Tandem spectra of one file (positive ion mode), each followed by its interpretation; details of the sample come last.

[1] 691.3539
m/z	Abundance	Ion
349.2375	20	C21H33O4+
331.2269	100	C21H31O3+
313.2159	80	C21H29O2+
295.2057	55	C21H27O+
287.2004	35	C19H27O2+
269.1902	42	C19H25O+
251.1791	19	C19H23+
193.1223	41	C12H17O2+
167.1068	37	C10H15O2+
121.1014	78	C9H13+
Assignment: Ion formula probably C33H55O15+. Estimated probability 0.84. Retention 3.8 min.

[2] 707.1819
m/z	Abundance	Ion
515.1161	4
497.1076	6	C25H21O11+
341.0656	14	C18H13O7+
323.0549	100	C18H11O6+
313.0702	3
295.0601	41	C17H11O5+
163.0390	10	C9H7O3+
Assignment: Tentatively O=C(C=Cc1cc(O)c2c(c1)C(C(=O)OC1CC(O)(C(=O)O)CC(O)C1O)C(c1ccc(O)c(O)c1)O2)OC1CC(O)(C(=O)O)CC(O)C1O or a related isomer (C32H34O18, [M+H]+). Estimated probability 0.52. Retention 3.7 min.
Candidates for C32H34O18 [M+H]+, with the chance of each: O=C(C=Cc1ccc(O)c2c1C(C(=O)OC1CC(O)(C(=O)O)CC(O)C1O)C(c1ccc(O)c(O)c1)O2)OC1CC(O)(C(=O)O)CC(O)C1O: 8% | O=C(C=Cc1cc(O)c2c(c1)C(c1ccc(O)c(O)c1)C(C(=O)OC1CC(O)(C(=O)O)CC(O)C1O)O2)OC1CC(O)(C(=O)O)CC(O)C1O: 5% | O=C(C=Cc1cc(O)c2c(c1)C(C(=O)OC1CC(O)(C(=O)O)CC(O)C1O)C(c1ccc(O)c(O)c1)O2)OC1CC(O)(C(=O)O)CC(O)C1O: 4% | other: 83%

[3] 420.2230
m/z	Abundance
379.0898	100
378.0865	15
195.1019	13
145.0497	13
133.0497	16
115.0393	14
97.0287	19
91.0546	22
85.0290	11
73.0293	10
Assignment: Ion formula probably C19H34NO9+. Some main peaks are unassigned, so the spectrum may be mixed. Retention 3.7 min.

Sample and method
Organism or sample type: Dischidia
MS platform: Orbitrap Fusion
Setting: botanical garden, adult live plants
Material: leaf
Data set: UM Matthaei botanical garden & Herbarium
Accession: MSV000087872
